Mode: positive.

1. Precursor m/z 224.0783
strong (>30%): 178.0727 [C7H8N5O+]
medium (5-30%): 93.0702 97.9677 121.0651 135.0307 [C5H3N4O+] 153.0460 161.0455 [C7H5N4O+] 179.0557 [C7H7N4O2+] 179.0757
weak (<5%): 91.0528 96.0800 97.0743 100.0569 102.0504 110.0339 110.0988 112.0777 112.0852 115.0869 116.0700 118.9187 124.0501 135.1138 136.9333 139.0919 142.9288 149.0633 150.1126 152.0025 154.0378 154.9340 164.0834 170.9802 197.0885 198.9935 211.1612
Annotation?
Likely formula C8H9N5O3 ([M+H]+, ion C8H10N5O3+). Estimated probability 0.90. Observed at 60 s.
Candidates for C8H9N5O3 [M+H]+, with the chance of each: 2-[(6-oxo-1,7-dihydropurin-2-yl)amino]propanoic acid, CC(Nc1nc2nc[nH]c2c(=O)[nH]1)C(=O)O 21%; N2-Carboxyethyl-guanine, O=C(O)CCNc1nc2nc[nH]c2c(=O)[nH]1 17%; other 62%

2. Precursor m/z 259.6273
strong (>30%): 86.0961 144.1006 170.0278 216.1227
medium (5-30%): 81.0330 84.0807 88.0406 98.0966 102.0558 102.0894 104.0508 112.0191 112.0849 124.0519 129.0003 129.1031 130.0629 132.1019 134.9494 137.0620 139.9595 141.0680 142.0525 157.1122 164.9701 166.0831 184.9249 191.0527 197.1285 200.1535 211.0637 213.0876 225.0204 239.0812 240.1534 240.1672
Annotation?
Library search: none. No formula scored well. Observed at 88 s.

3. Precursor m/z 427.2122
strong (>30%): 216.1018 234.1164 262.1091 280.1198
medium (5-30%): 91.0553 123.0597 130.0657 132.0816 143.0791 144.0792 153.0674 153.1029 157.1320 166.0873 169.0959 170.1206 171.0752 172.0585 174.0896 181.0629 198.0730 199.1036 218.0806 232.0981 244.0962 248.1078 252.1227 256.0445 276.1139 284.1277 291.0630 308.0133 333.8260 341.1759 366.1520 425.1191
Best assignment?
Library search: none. No formula scored well. Fragments with one fitting formula: 166.0873 C9H12NO2+, 153.1029 C8H13N2O+, 132.0816 C9H10N+, 130.0657 C9H8N+, 91.0553 C7H7+. Commonly read as 130.0657 (indole methylene), though other structures fit. Observed at 101 s.

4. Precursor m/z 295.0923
strong (>30%): 152.0345 [C7H6NO3+]
medium (5-30%): 80.0500 [C5H6N+] 108.0436 120.0814 [C8H10N+] 122.0249 124.0402 [C6H6NO2+] 128.0705 [C6H10NO2+] 134.0244 [C7H4NO2+] 149.1084 [C9H13N2+] 153.0383 177.1013 221.0921 [C11H13N2O3+] 223.1103 247.0709 [C12H11N2O4+] 249.0900 275.0644 293.1491
weak (<5%): 84.0812 [C5H10N+] 87.0991 93.0597 95.0621 108.0796 116.0699 121.0659 130.0605 134.0523 136.0392 146.0596 [C9H8NO+] 160.0624 183.9654 191.1163 195.7805 229.0560 250.9438 276.0742 277.1594
Annotation?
Likely formula C13H14N2O6 ([M+H]+, ion C13H15N2O6+). Estimated probability 0.88. Observed at 154 s.

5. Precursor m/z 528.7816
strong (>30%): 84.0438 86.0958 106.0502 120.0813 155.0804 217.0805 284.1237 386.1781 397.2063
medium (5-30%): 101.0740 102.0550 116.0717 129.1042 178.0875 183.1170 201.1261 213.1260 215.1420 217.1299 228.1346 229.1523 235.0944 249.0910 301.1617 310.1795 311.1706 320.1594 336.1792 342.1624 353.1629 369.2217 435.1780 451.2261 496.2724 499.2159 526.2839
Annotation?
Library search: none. No formula scored well. Fragments with one fitting formula: 120.0813 C8H10N+, 116.0717 C5H10NO2+, 106.0502 C3H8NO3+, 102.0550 C4H8NO2+, 86.0958 C5H12N+, 84.0438 C4H6NO+. Commonly read as 120.0813 (phenylalanine immonium), 86.0958 (leucine or isoleucine immonium), 84.0438 (glutamate or glutamine fragment), though other structures fit. Observed at 156 s.

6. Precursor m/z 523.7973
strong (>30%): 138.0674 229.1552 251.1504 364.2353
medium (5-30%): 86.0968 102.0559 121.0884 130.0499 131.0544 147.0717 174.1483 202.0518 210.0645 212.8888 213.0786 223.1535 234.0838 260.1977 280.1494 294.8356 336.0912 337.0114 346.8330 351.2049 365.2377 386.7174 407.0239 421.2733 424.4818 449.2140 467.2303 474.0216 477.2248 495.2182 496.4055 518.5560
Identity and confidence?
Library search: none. No formula scored well. Fragments with one fitting formula: 130.0499 C5H8NO3+, 102.0559 C4H8NO2+, 86.0968 C5H12N+. Commonly read as 86.0968 (leucine or isoleucine immonium), though other structures fit. Observed at 194 s.

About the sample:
Organism: Prevotella oris
Mass spectrometer: maXis
Study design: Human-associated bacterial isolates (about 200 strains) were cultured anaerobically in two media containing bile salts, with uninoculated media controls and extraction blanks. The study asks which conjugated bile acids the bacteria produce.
Strain: Prevotella oris F0302
Extract: methanol
Medium: fecal culture medium with bile salts
Method: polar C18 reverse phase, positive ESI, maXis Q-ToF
Material: bacterial culture
Time: 72 h anaerobic incubation
Title: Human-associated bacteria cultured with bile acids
